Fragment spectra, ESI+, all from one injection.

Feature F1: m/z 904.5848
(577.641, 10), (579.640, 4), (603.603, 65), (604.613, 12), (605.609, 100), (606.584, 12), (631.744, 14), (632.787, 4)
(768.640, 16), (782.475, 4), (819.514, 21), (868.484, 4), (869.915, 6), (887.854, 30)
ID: Tentatively the lipid PI 38:4 (C47H83O13P, [M+NH4]+). This scan alone may not settle the call. Elutes at 4741 s.

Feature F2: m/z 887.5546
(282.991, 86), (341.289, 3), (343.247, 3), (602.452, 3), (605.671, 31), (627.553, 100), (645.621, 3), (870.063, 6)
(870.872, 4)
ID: Composition C45H85NaO13P+; not identified further. This scan alone may not settle the call. Elutes at 4763 s.

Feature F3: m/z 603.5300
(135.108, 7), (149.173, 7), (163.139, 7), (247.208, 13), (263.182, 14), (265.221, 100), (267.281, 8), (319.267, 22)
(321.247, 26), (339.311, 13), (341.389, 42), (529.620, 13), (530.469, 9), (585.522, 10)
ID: Mass differences fit H2O to 585.522. Tentative composition C39H71O4+. This scan alone may not settle the call. Elutes at 4735 s.

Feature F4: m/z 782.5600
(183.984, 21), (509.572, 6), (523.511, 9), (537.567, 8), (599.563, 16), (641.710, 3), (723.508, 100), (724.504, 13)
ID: Tentative composition C44H81NO8P+. This scan alone may not settle the call. Much of the strong signal is not assigned to this ion. Elutes at 4726 s.

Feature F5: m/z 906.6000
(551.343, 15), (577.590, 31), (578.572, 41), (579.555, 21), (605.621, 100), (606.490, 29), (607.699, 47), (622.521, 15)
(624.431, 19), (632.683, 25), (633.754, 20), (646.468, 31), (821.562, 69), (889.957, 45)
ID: Fragments: 622.521 C34H72NO8+, 606.490 C33H68NO8+, 605.621 C41H81O2+, 577.590 C39H77O2+. Tentative composition C47H89NO13P+. Elutes at 4754 s.

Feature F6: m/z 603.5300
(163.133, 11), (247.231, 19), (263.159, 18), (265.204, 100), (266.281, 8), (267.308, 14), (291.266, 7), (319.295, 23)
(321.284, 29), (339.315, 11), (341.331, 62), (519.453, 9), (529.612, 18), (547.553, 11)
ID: Peaks explained: 519.453 C37H59O+, 291.266 C20H35O+. Tentative composition C39H71O4+. Much of the strong signal is not assigned to this ion. Elutes at 4800 s.

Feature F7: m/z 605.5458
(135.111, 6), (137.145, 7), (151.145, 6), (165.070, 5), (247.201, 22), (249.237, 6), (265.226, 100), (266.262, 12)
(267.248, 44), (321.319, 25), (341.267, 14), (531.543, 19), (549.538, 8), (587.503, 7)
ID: Tentative composition C39H73O4+. This scan alone may not settle the call. Elutes at 4774 s.

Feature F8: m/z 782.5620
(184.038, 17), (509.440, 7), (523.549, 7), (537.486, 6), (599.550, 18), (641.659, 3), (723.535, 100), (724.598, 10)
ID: Tentative composition C42H82NNaO8P+. This scan alone may not settle the call. Elutes at 4791 s.

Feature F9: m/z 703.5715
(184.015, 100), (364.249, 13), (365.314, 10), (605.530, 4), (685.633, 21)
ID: Formula candidates: C46H75N2O3+ (54% of fragment height). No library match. Elutes at 4780 s.

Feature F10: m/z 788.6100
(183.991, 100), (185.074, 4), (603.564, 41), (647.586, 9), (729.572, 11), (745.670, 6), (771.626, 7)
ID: Main product ions: 729.572 C42H82O7P+, 603.564 C40H75O3+. Tentative composition C44H87NO8P+. Class: Glycerophospholipids. Elutes at 4829 s.

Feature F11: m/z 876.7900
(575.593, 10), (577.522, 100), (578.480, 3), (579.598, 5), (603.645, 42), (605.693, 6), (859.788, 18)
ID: Tentative composition C55H106NO6+. This scan alone may not settle the call. Elutes at 4811 s.

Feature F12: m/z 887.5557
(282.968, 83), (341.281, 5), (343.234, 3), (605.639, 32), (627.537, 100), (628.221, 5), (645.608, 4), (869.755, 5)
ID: Tentative composition C47H84O13P+. This scan alone may not settle the call. Elutes at 4828 s.

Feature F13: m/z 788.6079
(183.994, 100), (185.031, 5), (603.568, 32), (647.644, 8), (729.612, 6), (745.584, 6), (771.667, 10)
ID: C44H87NO8P+; most likely C44H86NO8P as [M+H]+. No structure assigned. Class: Glycerophospholipids. This scan alone may not settle the call. Elutes at 4764 s.

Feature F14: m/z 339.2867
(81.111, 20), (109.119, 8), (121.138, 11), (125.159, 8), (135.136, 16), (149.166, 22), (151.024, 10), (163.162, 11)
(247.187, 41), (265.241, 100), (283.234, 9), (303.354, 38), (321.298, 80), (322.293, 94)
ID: Composition C21H39O3+; not identified further. This scan alone may not settle the call. Much of the strong signal is not assigned to this ion. Elutes at 4842 s.

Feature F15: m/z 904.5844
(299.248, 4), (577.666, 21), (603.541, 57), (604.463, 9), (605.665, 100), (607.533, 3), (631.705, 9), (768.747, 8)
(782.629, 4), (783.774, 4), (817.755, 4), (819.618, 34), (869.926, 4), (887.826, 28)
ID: Peaks explained: 604.463 C33H67NO6P+, 603.541 C36H76O4P+. Tentative composition C47H87NO13P+. Elutes at 4806 s.

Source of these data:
Sample origin: Homo sapiens
Instrument: LTQ Orbitrap Velos
Preparation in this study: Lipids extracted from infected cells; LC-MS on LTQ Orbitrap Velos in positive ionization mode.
Sample metadata: strain: 2B4; time: 12 h post-infection; dose: MOI 5; method: lipidomics, positive ionization, LTQ Orbitrap Velos; treatment: icSARS-CoV delta ORF6 mutant infection; material: cells
Dataset: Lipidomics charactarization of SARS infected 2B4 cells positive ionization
